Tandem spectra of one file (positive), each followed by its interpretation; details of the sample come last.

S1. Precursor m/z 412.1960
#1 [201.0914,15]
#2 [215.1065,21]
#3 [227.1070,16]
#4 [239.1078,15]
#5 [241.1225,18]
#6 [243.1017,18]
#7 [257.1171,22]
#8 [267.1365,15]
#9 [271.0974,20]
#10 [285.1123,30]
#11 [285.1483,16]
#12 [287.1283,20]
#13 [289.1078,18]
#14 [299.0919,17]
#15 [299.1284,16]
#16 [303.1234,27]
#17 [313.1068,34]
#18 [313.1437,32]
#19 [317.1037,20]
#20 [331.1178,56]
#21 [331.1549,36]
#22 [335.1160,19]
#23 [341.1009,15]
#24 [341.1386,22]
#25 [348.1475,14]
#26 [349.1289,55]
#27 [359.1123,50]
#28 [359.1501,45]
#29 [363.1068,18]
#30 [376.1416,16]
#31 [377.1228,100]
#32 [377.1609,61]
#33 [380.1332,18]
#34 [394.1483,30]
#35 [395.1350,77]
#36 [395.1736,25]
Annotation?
Likely formula C20H26O8 ([M+NH4]+, ion C20H30NO8+). Retention 248 s.

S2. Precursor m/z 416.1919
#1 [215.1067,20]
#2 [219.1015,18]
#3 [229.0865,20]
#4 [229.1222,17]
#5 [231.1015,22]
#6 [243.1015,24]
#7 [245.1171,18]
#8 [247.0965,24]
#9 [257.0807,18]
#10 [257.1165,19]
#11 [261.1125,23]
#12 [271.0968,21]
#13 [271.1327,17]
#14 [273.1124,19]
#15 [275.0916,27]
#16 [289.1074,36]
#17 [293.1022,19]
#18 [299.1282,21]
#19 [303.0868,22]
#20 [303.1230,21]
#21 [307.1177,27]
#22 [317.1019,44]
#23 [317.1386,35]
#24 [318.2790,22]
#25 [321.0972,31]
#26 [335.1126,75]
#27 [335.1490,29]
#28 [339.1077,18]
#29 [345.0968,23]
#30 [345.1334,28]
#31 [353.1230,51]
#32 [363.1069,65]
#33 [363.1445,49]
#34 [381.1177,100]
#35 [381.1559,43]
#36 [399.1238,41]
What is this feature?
Likely formula C19H26O9 ([M+NH4]+, ion C19H30NO9+). Confidence 0.96. Retention 228 s.
Peak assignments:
381.1559 = C19H25O8+ (loss of H2O + NH3)
363.1445 = C19H23O7+ (loss of 2 H2O + NH3)
353.1230 = C17H21O8+ (loss of C2H9NO)
345.1334 = C19H21O6+ (loss of H9NO3)
339.1077 = C16H19O8+ (loss of C3H11NO)
335.1490 = C18H23O6+ (loss of CH7NO3)
335.1126 = C17H19O7+ (loss of C2H11NO2)
321.0972 = C16H17O7+ (loss of C3H13NO2)
317.1386 = C18H21O5+ (loss of CH9NO4)
317.1019 = C17H17O6+ (loss of C2H13NO3)
307.1177 = C16H19O6+
303.1230 = C17H19O5+
303.0868 = C16H15O6+
299.1282 = C18H19O4+
289.1074 = C16H17O5+
273.1124 = C16H17O4+
271.0968 = C16H15O4+
219.1015 = C13H15O3+
215.1067 = C14H15O2+

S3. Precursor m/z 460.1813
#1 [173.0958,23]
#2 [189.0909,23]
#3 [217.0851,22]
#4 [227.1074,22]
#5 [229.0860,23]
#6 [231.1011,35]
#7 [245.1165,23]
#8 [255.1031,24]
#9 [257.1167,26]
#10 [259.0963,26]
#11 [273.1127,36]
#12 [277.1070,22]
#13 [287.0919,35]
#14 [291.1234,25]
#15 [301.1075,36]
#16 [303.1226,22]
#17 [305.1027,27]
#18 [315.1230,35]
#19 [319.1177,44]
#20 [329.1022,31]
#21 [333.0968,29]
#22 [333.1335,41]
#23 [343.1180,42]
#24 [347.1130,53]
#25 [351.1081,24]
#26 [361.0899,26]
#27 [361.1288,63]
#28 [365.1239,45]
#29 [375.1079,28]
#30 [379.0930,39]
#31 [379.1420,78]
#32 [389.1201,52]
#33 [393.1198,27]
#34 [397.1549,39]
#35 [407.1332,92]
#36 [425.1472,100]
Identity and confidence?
Likely formula C20H26O11 ([M+NH4]+, ion C20H30NO11+). Retention 234 s.

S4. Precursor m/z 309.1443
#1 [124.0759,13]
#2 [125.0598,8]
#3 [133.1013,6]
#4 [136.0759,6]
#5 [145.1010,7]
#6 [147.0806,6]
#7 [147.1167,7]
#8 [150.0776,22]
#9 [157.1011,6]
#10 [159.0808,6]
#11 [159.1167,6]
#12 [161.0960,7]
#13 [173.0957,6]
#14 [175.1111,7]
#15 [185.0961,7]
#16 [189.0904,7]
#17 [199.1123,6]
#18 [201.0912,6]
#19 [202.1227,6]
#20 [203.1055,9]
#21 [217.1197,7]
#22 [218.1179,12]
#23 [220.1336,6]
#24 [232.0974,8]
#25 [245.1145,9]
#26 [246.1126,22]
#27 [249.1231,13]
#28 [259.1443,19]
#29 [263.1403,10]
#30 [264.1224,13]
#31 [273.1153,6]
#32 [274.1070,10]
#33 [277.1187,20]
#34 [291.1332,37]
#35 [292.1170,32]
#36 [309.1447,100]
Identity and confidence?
The ion is C15H21N2O5+. A better scan would help confirm this. Confidence 0.97. Retention 225 s.
Peak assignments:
309.1447 = C15H21N2O5+ (precursor)
277.1187 = C14H17N2O4+ (loss of CH4O)
263.1403 = C14H19N2O3+ (loss of CH2O2)
246.1126 = C14H16NO3+ (loss of CH5NO2)
245.1145 = C10H17N2O5+ (loss of C5H4)
232.0974 = C13H14NO3+ (loss of C2H7NO2)
220.1336 = C13H18NO2+ (loss of C2H3NO3)
218.1179 = C13H16NO2+ (loss of C2H5NO3)
217.1197 = C9H17N2O4+ (loss of C6H4O)
202.1227 = C13H16NO+
201.0912 = C13H13O2+
199.1123 = C14H15O+
185.0961 = C13H13O+
173.0957 = C12H13O+
161.0960 = C11H13O+
159.1167 = C12H15+
159.0808 = C11H11O+
157.1011 = C12H13+
147.1167 = C11H15+
147.0806 = C10H11O+
145.1010 = C11H13+
136.0759 = C8H10NO+
133.1013 = C10H13+
125.0598 = C7H9O2+
124.0759 = C7H10NO+

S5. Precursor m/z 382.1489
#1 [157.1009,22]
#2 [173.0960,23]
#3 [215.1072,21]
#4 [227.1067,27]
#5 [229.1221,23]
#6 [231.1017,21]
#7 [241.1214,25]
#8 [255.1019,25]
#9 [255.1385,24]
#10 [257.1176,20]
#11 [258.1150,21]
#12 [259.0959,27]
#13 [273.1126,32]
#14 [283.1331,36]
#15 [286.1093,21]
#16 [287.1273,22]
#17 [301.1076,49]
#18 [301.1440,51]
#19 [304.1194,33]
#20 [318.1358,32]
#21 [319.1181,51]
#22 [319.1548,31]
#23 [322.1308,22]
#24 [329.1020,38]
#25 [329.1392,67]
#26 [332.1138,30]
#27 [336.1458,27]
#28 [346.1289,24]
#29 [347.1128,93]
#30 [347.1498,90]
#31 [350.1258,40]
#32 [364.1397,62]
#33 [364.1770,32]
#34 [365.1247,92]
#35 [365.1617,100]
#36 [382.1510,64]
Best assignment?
The ion is C18H24NO8+. Confidence 1.00. Retention 254 s.
Peak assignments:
382.1510 = C18H24NO8+ (precursor)
365.1247 = C18H21O8+ (loss of NH3)
364.1397 = C18H22NO7+ (loss of H2O)
347.1128 = C18H19O7+ (loss of H2O + NH3)
346.1289 = C18H20NO6+ (loss of 2 H2O)
336.1458 = C17H22NO6+ (loss of CH2O2)
332.1138 = C17H18NO6+ (loss of CH6O2)
329.1020 = C18H17O6+ (loss of 2 H2O + NH3)
319.1181 = C17H19O6+ (loss of CH5NO2)
304.1194 = C16H18NO5+ (loss of C2H6O3)
301.1076 = C17H17O5+ (loss of CH7NO3)
273.1126 = C16H17O4+
257.1176 = C16H17O3+
255.1385 = C17H19O2+
255.1019 = C16H15O3+
231.1017 = C14H15O3+
229.1221 = C15H17O2+
227.1067 = C15H15O2+
215.1072 = C14H15O2+
173.0960 = C12H13O+
157.1009 = C12H13+

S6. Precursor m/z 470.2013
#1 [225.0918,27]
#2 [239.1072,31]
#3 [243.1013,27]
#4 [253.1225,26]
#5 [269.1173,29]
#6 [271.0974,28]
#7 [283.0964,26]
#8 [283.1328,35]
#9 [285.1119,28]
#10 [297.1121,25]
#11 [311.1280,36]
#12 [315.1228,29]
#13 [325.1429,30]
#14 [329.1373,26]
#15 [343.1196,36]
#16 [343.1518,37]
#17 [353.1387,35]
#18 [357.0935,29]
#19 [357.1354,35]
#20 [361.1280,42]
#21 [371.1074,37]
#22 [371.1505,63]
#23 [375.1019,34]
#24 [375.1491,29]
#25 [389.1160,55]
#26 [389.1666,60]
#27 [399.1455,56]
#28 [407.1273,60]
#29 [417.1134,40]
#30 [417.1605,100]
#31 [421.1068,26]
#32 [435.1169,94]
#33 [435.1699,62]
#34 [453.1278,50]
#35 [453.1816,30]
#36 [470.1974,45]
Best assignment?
Likely formula C22H28O10 ([M+NH4]+, ion C22H32NO10+). Retention 253 s.

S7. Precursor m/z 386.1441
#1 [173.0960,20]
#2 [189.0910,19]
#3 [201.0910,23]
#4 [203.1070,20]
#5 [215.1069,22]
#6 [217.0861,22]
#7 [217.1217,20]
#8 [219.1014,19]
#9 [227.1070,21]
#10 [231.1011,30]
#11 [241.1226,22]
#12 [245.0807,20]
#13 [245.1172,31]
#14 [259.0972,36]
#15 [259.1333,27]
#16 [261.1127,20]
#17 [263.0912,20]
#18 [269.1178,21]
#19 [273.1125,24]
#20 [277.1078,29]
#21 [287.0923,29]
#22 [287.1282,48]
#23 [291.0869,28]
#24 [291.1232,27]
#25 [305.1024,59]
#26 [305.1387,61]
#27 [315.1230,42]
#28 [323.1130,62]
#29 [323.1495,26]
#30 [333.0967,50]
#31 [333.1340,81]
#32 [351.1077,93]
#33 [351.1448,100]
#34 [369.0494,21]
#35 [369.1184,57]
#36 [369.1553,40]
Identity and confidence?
Likely formula C17H20O9 ([M+NH4]+, ion C17H24NO9+). Confidence 0.95. Retention 233 s.
Peak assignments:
369.1184 = C17H21O9+ (loss of NH3)
351.1077 = C17H19O8+ (loss of H2O + NH3)
323.1130 = C16H19O7+ (loss of CH5NO2)
305.1024 = C16H17O6+ (loss of CH7NO3)
291.1232 = C16H19O5+ (loss of CH5NO4)
291.0869 = C15H15O6+ (loss of C2H9NO3)
287.0923 = C16H15O5+ (loss of CH9NO4)
277.1078 = C15H17O5+
273.1125 = C16H17O4+
261.1127 = C15H17O4+
259.1333 = C16H19O3+
259.0972 = C15H15O4+
245.1172 = C15H17O3+
245.0807 = C14H13O4+
241.1226 = C16H17O2+
227.1070 = C15H15O2+
219.1014 = C13H15O3+
217.0861 = C13H13O3+
215.1069 = C14H15O2+
203.1070 = C13H15O2+
201.0910 = C13H13O2+
189.0910 = C12H13O2+
173.0960 = C12H13O+

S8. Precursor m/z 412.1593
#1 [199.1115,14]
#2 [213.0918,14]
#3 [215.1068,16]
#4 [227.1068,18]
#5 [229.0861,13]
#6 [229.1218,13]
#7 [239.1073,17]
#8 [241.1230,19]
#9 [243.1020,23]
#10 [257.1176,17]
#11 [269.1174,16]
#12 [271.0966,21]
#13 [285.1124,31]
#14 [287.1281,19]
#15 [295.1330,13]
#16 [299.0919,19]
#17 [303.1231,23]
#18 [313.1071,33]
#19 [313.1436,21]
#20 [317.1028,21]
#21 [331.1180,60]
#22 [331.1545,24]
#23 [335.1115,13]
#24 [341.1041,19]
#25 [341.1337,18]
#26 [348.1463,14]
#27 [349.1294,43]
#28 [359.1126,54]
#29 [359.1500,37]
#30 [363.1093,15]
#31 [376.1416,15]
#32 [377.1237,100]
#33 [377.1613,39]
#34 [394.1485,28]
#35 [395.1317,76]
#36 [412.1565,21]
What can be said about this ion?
Likely formula C19H22O9 ([M+NH4]+, ion C19H26NO9+). Confidence 0.90. Retention 228 s.
Peak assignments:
377.1237 = C19H21O8+ (loss of H2O + NH3)
363.1093 = C18H19O8+ (loss of CH7NO)
359.1126 = C19H19O7+ (loss of 2 H2O + NH3)
349.1294 = C18H21O7+ (loss of CH5NO2)
348.1463 = C18H22NO6+ (loss of CH2O2 + H2O)
341.1041 = C19H17O6+ (loss of H9NO3)
331.1180 = C18H19O6+ (loss of CH7NO3)
317.1028 = C17H17O6+ (loss of C2H9NO3)
313.1071 = C18H17O5+ (loss of CH9NO4)
303.1231 = C17H19O5+
299.0919 = C17H15O5+
287.1281 = C17H19O4+
285.1124 = C17H17O4+
271.0966 = C16H15O4+
269.1174 = C17H17O3+
257.1176 = C16H17O3+
243.1020 = C15H15O3+
241.1230 = C16H17O2+
239.1073 = C16H15O2+
229.0861 = C14H13O3+
227.1068 = C15H15O2+
215.1068 = C14H15O2+
213.0918 = C14H13O2+
199.1115 = C14H15O+

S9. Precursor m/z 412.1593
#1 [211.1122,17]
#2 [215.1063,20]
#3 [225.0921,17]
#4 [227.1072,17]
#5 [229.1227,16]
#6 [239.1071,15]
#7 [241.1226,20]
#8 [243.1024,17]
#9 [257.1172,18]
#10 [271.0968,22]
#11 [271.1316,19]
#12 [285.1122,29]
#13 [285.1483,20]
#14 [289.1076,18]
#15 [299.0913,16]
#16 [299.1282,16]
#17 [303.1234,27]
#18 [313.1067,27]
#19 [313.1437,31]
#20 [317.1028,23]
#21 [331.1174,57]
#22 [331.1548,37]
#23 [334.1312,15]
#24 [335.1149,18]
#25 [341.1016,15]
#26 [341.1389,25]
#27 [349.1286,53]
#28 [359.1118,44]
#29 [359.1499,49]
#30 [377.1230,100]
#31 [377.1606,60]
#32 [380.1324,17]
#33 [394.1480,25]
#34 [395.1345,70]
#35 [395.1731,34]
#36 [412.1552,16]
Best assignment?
Likely formula C19H22O9 ([M+NH4]+, ion C19H26NO9+). Confidence 0.90. Retention 252 s.
Peak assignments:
395.1345 = C19H23O9+ (loss of NH3)
377.1230 = C19H21O8+ (loss of H2O + NH3)
349.1286 = C18H21O7+ (loss of CH5NO2)
317.1028 = C17H17O6+ (loss of C2H9NO3)
303.1234 = C17H19O5+
299.1282 = C18H19O4+
299.0913 = C17H15O5+
289.1076 = C16H17O5+
285.1122 = C17H17O4+
271.0968 = C16H15O4+
257.1172 = C16H17O3+
243.1024 = C15H15O3+
241.1226 = C16H17O2+
239.1071 = C16H15O2+
229.1227 = C15H17O2+
227.1072 = C15H15O2+
225.0921 = C15H13O2+
215.1063 = C14H15O2+
211.1122 = C15H15O+

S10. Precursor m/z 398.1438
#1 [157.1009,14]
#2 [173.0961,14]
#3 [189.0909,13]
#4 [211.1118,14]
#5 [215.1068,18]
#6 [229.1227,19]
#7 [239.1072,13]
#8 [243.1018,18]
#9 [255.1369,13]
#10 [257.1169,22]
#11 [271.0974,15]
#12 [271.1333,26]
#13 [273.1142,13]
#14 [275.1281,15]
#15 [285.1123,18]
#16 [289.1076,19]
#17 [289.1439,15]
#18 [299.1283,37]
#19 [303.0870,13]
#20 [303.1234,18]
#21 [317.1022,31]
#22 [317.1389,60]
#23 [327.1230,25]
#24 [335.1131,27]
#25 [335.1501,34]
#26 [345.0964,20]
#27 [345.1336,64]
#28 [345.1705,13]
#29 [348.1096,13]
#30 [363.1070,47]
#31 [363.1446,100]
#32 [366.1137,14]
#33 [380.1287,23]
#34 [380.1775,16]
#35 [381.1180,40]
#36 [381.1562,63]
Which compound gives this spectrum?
The ion is C18H24NO9+. Retention 249 s.

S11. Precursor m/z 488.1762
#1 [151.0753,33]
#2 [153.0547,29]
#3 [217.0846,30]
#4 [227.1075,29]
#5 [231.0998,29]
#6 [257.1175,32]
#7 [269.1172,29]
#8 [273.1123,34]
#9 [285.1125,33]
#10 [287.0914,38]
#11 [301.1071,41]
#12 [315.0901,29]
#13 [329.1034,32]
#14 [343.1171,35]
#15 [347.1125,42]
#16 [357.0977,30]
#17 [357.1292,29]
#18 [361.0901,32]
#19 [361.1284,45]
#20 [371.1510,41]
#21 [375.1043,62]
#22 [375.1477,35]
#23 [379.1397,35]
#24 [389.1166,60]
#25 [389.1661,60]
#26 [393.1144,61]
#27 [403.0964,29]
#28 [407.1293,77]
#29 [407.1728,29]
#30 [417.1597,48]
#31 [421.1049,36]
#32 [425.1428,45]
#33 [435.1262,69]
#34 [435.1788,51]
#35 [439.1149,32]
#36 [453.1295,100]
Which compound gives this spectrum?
The ion is C21H30NO12+. A better scan would help confirm this. Retention 254 s.

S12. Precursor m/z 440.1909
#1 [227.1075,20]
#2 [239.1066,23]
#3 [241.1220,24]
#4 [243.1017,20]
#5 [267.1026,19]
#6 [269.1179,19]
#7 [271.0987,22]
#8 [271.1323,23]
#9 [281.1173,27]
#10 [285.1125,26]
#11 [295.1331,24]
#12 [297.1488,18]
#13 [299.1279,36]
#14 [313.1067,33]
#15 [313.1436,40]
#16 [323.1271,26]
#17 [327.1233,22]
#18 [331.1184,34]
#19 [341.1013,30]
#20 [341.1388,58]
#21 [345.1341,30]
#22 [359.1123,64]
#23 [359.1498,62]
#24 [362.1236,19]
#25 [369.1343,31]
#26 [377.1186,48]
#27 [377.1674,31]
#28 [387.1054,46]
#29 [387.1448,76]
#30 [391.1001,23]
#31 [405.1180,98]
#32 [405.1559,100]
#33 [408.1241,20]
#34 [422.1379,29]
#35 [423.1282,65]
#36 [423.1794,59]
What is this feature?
Likely formula C21H26O9 ([M+NH4]+, ion C21H30NO9+). Retention 245 s.

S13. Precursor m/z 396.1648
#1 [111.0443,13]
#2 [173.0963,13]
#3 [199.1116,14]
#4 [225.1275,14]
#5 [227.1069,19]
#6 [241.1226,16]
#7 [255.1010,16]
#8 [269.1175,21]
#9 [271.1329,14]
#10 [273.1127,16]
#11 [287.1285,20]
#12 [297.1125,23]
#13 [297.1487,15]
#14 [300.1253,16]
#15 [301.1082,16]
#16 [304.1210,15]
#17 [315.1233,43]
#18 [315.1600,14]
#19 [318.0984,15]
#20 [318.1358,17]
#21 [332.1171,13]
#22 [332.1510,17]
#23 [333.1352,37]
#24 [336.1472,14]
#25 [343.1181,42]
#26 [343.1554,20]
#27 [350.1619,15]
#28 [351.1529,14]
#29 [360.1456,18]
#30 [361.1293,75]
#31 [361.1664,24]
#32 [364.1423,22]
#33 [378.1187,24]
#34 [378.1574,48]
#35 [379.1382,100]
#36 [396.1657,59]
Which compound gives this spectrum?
Likely formula C19H22O8 ([M+NH4]+, ion C19H26NO8+). Confidence 0.83. Retention 242 s.
Peak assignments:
396.1657 = C19H26NO8+ (precursor)
361.1293 = C19H21O7+ (loss of H2O + NH3)
360.1456 = C19H22NO6+ (loss of 2 H2O)
350.1619 = C18H24NO6+ (loss of CH2O2)
343.1181 = C19H19O6+ (loss of 2 H2O + NH3)
333.1352 = C18H21O6+ (loss of CH5NO2)
332.1510 = C18H22NO5+ (loss of CH2O2 + H2O)
318.0984 = C16H16NO6+ (loss of C3H10O2)
315.1233 = C18H19O5+ (loss of CH7NO3)
301.1082 = C17H17O5+ (loss of C2H9NO3)
297.1125 = C18H17O4+ (loss of CH9NO4)
287.1285 = C17H19O4+
273.1127 = C16H17O4+
271.1329 = C17H19O3+
269.1175 = C17H17O3+
241.1226 = C16H17O2+
227.1069 = C15H15O2+
225.1275 = C16H17O+
199.1116 = C14H15O+
173.0963 = C12H13O+
111.0443 = C6H7O2+

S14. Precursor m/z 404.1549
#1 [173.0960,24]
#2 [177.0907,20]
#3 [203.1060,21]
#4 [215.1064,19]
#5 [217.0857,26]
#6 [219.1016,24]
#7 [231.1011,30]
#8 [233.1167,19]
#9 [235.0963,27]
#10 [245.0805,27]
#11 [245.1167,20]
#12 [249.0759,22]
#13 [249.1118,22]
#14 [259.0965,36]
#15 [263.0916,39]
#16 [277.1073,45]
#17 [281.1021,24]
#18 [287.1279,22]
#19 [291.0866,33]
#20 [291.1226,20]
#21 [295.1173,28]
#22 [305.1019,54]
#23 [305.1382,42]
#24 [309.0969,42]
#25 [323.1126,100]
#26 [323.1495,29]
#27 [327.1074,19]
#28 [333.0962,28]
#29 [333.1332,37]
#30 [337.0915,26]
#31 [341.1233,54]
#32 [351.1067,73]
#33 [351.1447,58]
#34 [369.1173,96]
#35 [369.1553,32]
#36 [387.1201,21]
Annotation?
Likely formula C17H22O10 ([M+NH4]+, ion C17H26NO10+). Retention 229 s.

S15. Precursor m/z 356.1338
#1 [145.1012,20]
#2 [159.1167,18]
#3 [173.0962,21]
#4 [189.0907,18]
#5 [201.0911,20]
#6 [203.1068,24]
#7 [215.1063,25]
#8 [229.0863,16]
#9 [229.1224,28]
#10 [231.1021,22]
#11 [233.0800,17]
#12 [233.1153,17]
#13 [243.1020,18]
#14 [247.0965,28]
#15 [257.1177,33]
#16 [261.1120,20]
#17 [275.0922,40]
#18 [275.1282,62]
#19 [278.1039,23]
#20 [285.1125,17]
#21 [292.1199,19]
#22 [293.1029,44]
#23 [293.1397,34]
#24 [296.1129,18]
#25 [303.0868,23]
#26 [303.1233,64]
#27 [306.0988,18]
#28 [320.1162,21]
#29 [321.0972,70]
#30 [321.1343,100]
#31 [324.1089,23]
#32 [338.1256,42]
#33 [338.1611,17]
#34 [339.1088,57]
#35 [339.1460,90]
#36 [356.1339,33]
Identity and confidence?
The ion is C16H22NO8+. Confidence 0.94. Retention 226 s.
Peak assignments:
356.1339 = C16H22NO8+ (precursor)
339.1088 = C16H19O8+ (loss of NH3)
338.1256 = C16H20NO7+ (loss of H2O)
324.1089 = C15H18NO7+ (loss of CH4O)
321.0972 = C16H17O7+ (loss of H2O + NH3)
306.0988 = C15H16NO6+ (loss of CH6O2)
303.0868 = C16H15O6+ (loss of 2 H2O + NH3)
296.1129 = C14H18NO6+ (loss of C2H4O2)
293.1029 = C15H17O6+ (loss of CH5NO2)
278.1039 = C14H16NO5+ (loss of C2H6O3)
275.0922 = C15H15O5+ (loss of CH7NO3)
261.1120 = C15H17O4+ (loss of CH5NO4)
247.0965 = C14H15O4+
243.1020 = C15H15O3+
231.1021 = C14H15O3+
229.1224 = C15H17O2+
229.0863 = C14H13O3+
203.1068 = C13H15O2+
201.0911 = C13H13O2+
189.0907 = C12H13O2+
173.0962 = C12H13O+
159.1167 = C12H15+
145.1012 = C11H13+

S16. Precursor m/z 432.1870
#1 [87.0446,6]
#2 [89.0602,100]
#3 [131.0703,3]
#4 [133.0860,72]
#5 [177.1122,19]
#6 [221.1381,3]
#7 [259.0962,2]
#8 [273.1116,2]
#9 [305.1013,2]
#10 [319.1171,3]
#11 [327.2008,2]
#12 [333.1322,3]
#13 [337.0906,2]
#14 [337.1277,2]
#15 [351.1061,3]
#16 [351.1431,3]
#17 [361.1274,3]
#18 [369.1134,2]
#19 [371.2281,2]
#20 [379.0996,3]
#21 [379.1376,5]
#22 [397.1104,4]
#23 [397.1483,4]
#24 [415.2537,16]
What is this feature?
Tentative composition C19H30NO10+. Confidence 0.81. Retention 232 s.
Peak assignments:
177.1122 = C8H17O4+
133.0860 = C6H13O3+
89.0602 = C4H9O2+
87.0446 = C4H7O2+

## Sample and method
Source given for the study: environmental samples
Instrument: Q Exactive
Sample: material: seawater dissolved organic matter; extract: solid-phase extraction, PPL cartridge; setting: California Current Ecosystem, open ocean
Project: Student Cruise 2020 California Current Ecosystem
Keywords: DOM, Ocean, CCE
